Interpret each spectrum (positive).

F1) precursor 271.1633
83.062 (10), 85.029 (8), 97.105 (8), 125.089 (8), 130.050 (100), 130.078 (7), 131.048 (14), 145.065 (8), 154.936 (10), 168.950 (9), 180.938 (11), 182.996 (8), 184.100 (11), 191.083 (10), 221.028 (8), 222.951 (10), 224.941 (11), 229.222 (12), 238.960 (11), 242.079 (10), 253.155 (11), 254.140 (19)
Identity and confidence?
C13H23N2O4+; most likely C13H22N2O4 as [M+H]+. No structure assigned. Likely class: Carboxylic acids and derivatives. This scan alone may not settle the call. Estimated probability 0.82. RT = 191 s.
Peaks:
  254.140 = C13H20NO4+ (NH3 lost)
  253.155 = C13H21N2O3+ (H2O lost)
  191.083 = C10H11N2O2+ (C3H12O2 lost)
  145.065 = C10H9O+
  131.048 = C9H7O+
  130.050 = C5H8NO3+
  85.029 = C4H5O2+

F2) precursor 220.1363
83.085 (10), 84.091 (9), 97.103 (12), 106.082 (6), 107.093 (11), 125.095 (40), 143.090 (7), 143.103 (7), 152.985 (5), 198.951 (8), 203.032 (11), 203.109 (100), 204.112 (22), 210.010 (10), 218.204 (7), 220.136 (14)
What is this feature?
Best ion formula, uncertain: C10H22NO2S+. This spectrum alone may not be enough to confirm it. Estimated probability 0.70. RT = 183 s.
Peaks:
  220.136 = C10H22NO2S+ (precursor)
  203.109 = C10H19O2S+ (NH3 lost)
  143.090 = C8H15S+ (C2H7NO2 lost)
  125.095 = C8H13O+ (C2H9NOS lost)
  83.085 = C6H11+

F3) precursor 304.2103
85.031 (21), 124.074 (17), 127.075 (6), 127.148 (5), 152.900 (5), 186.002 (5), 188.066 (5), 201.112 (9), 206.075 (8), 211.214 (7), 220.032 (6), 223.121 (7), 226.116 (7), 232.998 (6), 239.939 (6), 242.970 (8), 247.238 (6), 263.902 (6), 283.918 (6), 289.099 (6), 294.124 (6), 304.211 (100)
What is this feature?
Fragments with one fitting formula: 127.148 C9H19+. No formula scored well. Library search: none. RT = 162 s

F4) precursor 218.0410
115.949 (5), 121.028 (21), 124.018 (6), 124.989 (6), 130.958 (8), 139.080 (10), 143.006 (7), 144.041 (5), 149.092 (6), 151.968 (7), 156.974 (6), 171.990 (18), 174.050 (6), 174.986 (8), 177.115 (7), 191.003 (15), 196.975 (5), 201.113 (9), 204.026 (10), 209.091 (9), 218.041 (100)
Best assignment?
The ion is C9H9NNaO4+. Another ion of the same compound would help confirm this. RT = 135 s

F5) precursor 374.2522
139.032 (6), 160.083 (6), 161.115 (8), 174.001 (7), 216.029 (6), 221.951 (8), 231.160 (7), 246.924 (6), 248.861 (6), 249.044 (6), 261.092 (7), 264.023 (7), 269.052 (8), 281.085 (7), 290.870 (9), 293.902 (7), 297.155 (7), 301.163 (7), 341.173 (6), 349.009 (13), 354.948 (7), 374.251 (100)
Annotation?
Best ion formula, uncertain: C19H36NO6+. This scan alone may not settle the call. RT = 213 s

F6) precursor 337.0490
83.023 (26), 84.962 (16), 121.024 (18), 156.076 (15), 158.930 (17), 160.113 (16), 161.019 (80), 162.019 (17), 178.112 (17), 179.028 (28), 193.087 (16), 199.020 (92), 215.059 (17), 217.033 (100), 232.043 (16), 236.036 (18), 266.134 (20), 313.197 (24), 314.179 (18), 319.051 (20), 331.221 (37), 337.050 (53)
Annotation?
Fragments with one fitting formula: 83.023 C3H3N2O+. Candidate ion formulas, none certain: C14H13N2O6S+ (61% of fragment height). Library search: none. RT = 121 s

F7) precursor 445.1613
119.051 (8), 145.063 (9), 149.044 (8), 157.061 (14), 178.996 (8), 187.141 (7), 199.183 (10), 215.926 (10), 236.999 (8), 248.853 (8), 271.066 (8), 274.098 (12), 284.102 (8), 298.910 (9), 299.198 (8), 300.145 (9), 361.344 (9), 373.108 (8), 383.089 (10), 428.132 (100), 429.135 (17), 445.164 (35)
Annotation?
Precursor loses NH3 to 428.132. No formula scored well. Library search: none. RT = 170 s

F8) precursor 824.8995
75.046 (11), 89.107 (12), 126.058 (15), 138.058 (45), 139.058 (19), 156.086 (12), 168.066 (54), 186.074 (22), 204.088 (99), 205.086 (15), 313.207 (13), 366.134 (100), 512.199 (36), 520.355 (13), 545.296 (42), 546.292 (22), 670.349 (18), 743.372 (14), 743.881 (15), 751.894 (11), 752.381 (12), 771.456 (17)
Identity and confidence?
Fragments with one fitting formula: 89.107 C4H13N2+. No formula scored well. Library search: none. RT = 155 s

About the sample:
Organism: Homo sapiens
Instrument: impact
Method: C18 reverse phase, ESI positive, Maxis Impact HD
Extract: ethanol-water (9:1)
Time: day 2
Material: feces
Clinical group: healthy
Title: Malawi Legume Study
Keywords: Stool, metabolomics
